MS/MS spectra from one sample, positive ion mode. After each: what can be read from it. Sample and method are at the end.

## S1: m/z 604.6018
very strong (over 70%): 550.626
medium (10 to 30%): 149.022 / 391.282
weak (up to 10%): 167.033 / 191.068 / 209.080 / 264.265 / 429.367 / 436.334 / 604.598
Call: Best ion formula, uncertain: C40H78NO2+. A better scan would help confirm this. Much of the strong signal is not assigned to this ion. Elutes at 512 s.

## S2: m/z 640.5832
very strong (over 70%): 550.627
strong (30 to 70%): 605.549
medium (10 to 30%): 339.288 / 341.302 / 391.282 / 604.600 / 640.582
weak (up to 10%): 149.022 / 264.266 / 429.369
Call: Composition C39H78NO5+; not identified further. Much of the strong signal is not assigned to this ion. Elutes at 512 s.

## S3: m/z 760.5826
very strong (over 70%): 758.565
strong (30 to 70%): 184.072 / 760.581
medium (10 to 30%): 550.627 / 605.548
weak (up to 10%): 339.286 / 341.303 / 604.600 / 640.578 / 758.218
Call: Composition C42H83NO8P+; not identified further. Elutes at 513 s.

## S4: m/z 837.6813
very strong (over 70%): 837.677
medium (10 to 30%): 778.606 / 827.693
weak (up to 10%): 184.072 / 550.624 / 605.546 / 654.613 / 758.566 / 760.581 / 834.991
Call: C47H95N2NaO6P+; most likely C47H95N2O6P as [M+Na]+. No structure assigned. Elutes at 513 s.
Peaks: 837.677 C47H95N2NaO6P+ precursor; 778.606 C44H86NNaO6P+ (C3H9N lost); 550.624 C38H80N+

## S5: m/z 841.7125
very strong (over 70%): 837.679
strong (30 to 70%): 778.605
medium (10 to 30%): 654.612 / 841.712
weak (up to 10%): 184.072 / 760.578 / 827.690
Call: Best ion formula, uncertain: C49H98N2O6P+. Much of the strong signal is not assigned to this ion. Elutes at 513 s.

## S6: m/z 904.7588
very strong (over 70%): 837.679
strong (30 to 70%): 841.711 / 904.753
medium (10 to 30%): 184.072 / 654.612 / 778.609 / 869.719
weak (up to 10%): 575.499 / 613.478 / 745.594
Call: Composition C55H102NO8+; not identified further. Elutes at 513 s.

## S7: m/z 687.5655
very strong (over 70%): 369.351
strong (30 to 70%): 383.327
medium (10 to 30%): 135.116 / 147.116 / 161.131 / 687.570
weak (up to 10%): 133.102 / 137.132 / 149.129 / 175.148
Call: Best ion formula, uncertain: C42H80KO4+. Another ion of the same compound would help confirm this. Elutes at 514 s.
Peaks: 687.570 C42H80KO4+ precursor; 369.351 C27H45+; 175.148 C13H19+; 147.116 C11H15+; 137.132 C10H17+; 135.116 C10H15+; 133.102 C10H13+

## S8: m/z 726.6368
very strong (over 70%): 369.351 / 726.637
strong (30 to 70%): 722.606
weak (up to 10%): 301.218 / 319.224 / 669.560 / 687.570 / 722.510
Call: Best ion formula, uncertain: C47H84NO4+. A better scan would help confirm this. Elutes at 515 s.
Peaks: 726.637 C47H84NO4+ precursor; 369.351 C27H45+; 319.224 C20H31O3+

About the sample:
Sample origin: Homo sapiens
Material: plasma
Title: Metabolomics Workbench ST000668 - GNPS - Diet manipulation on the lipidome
